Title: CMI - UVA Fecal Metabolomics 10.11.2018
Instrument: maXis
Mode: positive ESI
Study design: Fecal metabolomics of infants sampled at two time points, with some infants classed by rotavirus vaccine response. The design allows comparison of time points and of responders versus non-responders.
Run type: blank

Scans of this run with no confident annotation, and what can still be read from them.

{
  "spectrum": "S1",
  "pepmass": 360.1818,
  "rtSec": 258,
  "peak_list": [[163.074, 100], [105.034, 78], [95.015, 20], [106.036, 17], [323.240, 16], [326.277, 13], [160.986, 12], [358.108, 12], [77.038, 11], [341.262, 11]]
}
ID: The ion is C20H26NO5+.

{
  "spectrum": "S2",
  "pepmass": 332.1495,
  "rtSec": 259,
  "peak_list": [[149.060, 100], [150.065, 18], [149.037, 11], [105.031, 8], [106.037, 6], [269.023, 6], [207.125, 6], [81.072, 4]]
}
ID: The ion is C18H22NO5+. A better scan would help confirm this. Estimated probability 0.95.
Fragment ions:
  149.060 C9H9O2+ (loss of C9H13NO3)

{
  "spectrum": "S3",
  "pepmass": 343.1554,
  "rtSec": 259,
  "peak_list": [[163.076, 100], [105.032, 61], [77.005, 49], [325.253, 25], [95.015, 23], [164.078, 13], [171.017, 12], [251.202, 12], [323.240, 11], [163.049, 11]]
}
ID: [M+H]+ of C20H22O5; probably Di(propylene glycol) dibenzoate, CC(COCC(C)OC(=O)c1ccccc1)OC(=O)c1ccccc1 or a near isomer. Much of the strong signal is not assigned to this ion.

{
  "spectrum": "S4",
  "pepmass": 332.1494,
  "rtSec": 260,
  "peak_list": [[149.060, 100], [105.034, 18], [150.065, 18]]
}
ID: Best structure, with high confidence: Diethylene glycol dibenzoate, O=C(OCCOCCOC(=O)c1ccccc1)c1ccccc1 (C18H18O5, [M+NH4]+). A better scan would help confirm this. Estimated probability 0.91.
Structure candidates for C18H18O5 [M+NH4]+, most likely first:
  Diethylene glycol dibenzoate, O=C(OCCOCCOC(=O)c1ccccc1)c1ccccc1 (0.91)
  not listed (0.09)
Fragment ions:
  149.060 C9H9O2+ (loss of C9H13NO3)
  105.034 C7H5O+ benzoyl

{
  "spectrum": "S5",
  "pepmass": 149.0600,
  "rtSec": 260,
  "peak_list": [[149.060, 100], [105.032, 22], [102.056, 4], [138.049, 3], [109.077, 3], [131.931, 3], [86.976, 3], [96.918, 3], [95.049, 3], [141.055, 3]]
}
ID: Tentative composition C9H9O2+. May be an in-source fragment.

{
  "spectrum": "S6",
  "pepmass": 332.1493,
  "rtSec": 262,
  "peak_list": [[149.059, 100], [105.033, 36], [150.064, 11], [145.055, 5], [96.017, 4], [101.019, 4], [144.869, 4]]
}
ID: Tentatively Diethylene glycol dibenzoate, O=C(OCCOCCOC(=O)c1ccccc1)c1ccccc1 or a related isomer (C18H18O5, [M+NH4]+). Estimated probability 0.54.
Structure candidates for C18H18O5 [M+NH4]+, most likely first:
  Diethylene glycol dibenzoate, O=C(OCCOCCOC(=O)c1ccccc1)c1ccccc1 (0.37)
  not listed (0.63)
Fragment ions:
  149.059 C9H9O2+ (loss of C9H13NO3)
  105.033 C7H5O+

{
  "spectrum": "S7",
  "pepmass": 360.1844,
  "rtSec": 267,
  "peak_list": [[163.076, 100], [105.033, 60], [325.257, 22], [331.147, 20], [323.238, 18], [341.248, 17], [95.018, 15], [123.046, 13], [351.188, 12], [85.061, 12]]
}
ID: The ion is C20H26NO5+. A better scan would help confirm this. Much of the strong signal is not assigned to this ion.

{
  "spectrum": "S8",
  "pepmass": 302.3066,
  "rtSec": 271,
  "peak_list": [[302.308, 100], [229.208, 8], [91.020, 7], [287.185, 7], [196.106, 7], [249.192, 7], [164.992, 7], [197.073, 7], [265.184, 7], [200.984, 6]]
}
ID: Tentative composition C18H40NO2+.

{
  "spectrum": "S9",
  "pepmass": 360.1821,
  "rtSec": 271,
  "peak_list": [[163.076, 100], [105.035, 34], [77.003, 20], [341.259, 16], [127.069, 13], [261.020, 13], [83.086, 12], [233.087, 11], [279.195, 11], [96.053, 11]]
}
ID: Tentative composition C20H26NO5+. Estimated probability 0.86.
Structure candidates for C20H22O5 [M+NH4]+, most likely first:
  Di(propylene glycol) dibenzoate, CC(COCC(C)OC(=O)c1ccccc1)OC(=O)c1ccccc1 (0.22)
  2-(2-benzoyloxypropoxy)propyl benzoate, CC(COC(=O)c1ccccc1)OCC(C)OC(=O)c1ccccc1 (0.04)
  not listed (0.74)
Fragment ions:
  163.076 C10H11O2+ (loss of C10H15NO3)
  83.086 C6H11+

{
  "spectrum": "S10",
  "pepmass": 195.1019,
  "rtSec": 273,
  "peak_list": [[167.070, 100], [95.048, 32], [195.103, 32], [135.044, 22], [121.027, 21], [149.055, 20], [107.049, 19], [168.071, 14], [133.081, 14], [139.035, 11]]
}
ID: Ion C11H15O3+, likely [M+H]+ of C11H14O3; structure open. Estimated probability 0.87.
Fragment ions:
  195.103 C11H15O3+ (precursor)
  167.070 C9H11O3+ (loss of C2H4)
  135.044 C8H7O2+ (loss of C3H8O)
  107.049 C7H7O+ (loss of C4H8O2)

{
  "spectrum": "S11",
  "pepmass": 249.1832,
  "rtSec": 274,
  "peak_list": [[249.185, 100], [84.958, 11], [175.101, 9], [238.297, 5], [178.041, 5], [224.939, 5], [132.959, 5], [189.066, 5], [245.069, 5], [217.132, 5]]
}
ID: Tentative composition C14H26NaO2+. Another ion of the same compound would help confirm this.

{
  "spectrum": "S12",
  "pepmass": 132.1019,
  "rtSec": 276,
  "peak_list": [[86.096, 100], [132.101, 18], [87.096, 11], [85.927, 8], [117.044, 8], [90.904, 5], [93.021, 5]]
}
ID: Tentatively Leucine, CC(C)CC(N)C(=O)O or a related isomer (C6H13NO2, [M+H]+). A better scan would help confirm this. Estimated probability 0.57.
Structure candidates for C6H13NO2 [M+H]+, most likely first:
  Leucine, CC(C)CC(N)C(=O)O (0.57)
  Isoleucine, CCC(C)C(N)C(=O)O (0.06)
  not listed (0.37)
Fragment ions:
  132.101 C6H14NO2+ (precursor)
  86.096 C5H12N+ (loss of CH2O2)

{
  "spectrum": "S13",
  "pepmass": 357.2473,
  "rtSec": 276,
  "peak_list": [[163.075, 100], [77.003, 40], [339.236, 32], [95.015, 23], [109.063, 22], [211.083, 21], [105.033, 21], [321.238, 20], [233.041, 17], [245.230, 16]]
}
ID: Precursor loses H2O to 339.236. Candidate ion formulas, none certain: C20H37O3S+, score 0.25.

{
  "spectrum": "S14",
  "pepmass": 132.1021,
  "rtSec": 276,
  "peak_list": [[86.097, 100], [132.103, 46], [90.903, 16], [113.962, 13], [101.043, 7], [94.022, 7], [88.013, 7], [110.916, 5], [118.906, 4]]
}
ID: Tentatively Leucine, CC(C)CC(N)C(=O)O or a related isomer (C6H13NO2, [M+H]+). A better scan would help confirm this. Estimated probability 0.55.
Structure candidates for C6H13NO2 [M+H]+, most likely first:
  Leucine, CC(C)CC(N)C(=O)O (0.55)
  Isoleucine, CCC(C)C(N)C(=O)O (0.06)
  not listed (0.39)
Fragment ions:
  132.103 C6H14NO2+ (precursor)
  86.097 C5H12N+ (loss of CH2O2)

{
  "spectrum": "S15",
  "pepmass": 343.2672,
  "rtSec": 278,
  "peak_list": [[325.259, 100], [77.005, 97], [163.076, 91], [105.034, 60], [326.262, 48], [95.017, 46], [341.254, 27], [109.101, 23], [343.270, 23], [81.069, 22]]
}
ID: Small ions: 109.101 C8H13+. Candidate ion formulas, none certain: C20H39O2S+, score 0.20.

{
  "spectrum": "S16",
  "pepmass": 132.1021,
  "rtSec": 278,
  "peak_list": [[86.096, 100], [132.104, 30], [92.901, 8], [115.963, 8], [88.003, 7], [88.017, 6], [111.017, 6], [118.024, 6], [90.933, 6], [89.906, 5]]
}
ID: Ion C6H14NO2+, likely [M+H]+ of C6H13NO2; structure open. A better scan would help confirm this. Estimated probability 0.92.
Structure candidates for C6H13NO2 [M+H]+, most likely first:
  Leucine, CC(C)CC(N)C(=O)O (0.47)
  Isoleucine, CCC(C)C(N)C(=O)O (0.06)
  not listed (0.47)
Fragment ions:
  132.104 C6H14NO2+ (precursor)
  86.096 C5H12N+ (loss of CH2O2)

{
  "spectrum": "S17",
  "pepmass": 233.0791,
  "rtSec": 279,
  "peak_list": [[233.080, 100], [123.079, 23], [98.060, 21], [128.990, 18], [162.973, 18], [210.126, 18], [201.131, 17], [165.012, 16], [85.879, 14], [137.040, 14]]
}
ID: Tentative composition C11H14NaO4+. Another ion of the same compound would help confirm this. Much of the strong signal is not assigned to this ion.

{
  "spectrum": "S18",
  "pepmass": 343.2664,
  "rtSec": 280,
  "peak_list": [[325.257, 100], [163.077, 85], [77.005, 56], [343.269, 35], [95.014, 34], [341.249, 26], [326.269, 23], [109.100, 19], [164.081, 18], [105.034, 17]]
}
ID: Precursor loses H2O to 325.257. Small ions: 95.014 C5H3O2+.

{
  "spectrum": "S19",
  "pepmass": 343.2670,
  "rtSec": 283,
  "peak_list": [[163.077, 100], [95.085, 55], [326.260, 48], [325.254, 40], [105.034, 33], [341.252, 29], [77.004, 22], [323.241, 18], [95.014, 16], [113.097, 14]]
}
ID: Precursor loses H2O to 325.254. Small ions: 113.097 C7H13O+.

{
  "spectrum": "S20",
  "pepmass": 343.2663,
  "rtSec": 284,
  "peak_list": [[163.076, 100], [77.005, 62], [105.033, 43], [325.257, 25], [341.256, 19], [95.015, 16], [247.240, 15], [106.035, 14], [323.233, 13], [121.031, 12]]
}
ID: Precursor loses H2O to 325.257. Candidate ion formulas, none certain: C20H39O2S+, score 0.09.

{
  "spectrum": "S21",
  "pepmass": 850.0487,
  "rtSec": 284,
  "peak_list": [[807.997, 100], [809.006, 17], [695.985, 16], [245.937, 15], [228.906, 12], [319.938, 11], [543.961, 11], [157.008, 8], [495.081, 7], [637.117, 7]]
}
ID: Precursor loses C3H6 to 807.997.

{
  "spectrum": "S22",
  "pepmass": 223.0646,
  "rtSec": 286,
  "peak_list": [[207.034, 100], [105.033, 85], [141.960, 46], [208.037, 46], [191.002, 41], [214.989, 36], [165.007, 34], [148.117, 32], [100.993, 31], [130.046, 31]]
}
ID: Tentative composition C9H19S3+. A better scan would help confirm this. Much of the strong signal is not assigned to this ion.

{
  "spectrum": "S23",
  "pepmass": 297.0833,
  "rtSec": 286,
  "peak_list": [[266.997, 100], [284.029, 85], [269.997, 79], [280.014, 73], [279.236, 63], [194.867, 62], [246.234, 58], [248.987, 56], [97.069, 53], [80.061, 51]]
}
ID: Not annotated.

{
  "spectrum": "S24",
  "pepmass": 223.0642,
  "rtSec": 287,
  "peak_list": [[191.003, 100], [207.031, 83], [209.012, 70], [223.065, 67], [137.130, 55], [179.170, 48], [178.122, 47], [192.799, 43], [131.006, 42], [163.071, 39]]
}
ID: Tentative composition C9H19S3+. A better scan would help confirm this. Much of the strong signal is not assigned to this ion.

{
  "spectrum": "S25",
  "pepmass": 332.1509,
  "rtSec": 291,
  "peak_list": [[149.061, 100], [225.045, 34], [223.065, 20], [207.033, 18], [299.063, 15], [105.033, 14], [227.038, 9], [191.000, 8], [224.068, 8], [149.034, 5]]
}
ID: Tentative composition C18H22NO5+. Estimated probability 0.87.
Fragment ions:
  149.061 C9H9O2+ (loss of C9H13NO3)
  105.033 C7H5O+

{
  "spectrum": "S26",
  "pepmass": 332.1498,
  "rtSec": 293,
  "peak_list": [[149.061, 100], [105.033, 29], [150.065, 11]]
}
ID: The ion is C18H22NO5+. A better scan would help confirm this. Estimated probability 0.94.
Fragment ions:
  149.061 C9H9O2+ (loss of C9H13NO3)
  105.033 C7H5O+

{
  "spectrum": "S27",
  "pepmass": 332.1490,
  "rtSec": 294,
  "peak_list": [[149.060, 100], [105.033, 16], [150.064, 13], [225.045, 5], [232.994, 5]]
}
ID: The ion is C18H22NO5+. A better scan would help confirm this. Estimated probability 0.94.
Fragment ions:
  149.060 C9H9O2+ (loss of C9H13NO3)
  105.033 C7H5O+

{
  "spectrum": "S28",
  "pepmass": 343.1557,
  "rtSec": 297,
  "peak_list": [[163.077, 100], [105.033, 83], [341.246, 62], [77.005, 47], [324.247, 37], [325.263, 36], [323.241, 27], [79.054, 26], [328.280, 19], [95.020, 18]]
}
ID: Ion C20H23O5+, likely [M+H]+ of C20H22O5; structure open. Much of the strong signal is not assigned to this ion.

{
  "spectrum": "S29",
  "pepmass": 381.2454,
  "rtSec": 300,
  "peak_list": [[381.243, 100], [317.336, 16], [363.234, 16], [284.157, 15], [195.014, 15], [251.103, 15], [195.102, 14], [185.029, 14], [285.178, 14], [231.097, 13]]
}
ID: Precursor loses H2O to 363.234.

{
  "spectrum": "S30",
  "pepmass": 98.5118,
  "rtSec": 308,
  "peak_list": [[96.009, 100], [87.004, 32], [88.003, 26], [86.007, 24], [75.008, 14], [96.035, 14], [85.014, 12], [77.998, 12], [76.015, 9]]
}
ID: Unassigned.

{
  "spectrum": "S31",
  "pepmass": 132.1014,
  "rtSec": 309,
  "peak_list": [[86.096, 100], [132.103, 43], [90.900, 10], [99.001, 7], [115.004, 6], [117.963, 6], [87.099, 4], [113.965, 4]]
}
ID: Tentatively Leucine, CC(C)CC(N)C(=O)O or a related isomer (C6H13NO2, [M+H]+). Likely class: Carboxylic acids and derivatives. A better scan would help confirm this. Estimated probability 0.54.
Structure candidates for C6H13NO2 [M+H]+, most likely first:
  Leucine, CC(C)CC(N)C(=O)O (0.54)
  Isoleucine, CCC(C)C(N)C(=O)O (0.05)
  not listed (0.41)
Fragment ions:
  132.103 C6H14NO2+ (precursor)
  86.096 C5H12N+ (loss of CH2O2)

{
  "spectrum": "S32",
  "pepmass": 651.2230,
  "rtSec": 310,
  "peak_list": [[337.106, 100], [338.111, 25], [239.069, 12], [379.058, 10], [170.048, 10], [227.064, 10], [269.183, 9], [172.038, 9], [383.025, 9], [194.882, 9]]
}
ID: Tentative composition C36H36NaO10+. A better scan would help confirm this. Estimated probability 0.70.

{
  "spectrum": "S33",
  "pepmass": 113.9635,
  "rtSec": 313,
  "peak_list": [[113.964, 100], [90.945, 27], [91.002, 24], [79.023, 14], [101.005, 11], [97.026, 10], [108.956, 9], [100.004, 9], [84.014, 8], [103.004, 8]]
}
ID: Reads as inorganic or metal-containing ion. A better scan would help confirm this. Estimated probability 0.62.

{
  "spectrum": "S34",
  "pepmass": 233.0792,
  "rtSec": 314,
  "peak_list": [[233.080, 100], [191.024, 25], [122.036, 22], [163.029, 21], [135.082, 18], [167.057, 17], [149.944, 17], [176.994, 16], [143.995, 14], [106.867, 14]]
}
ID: Tentative composition C11H14NaO4+. A better scan would help confirm this. Much of the strong signal is not assigned to this ion.
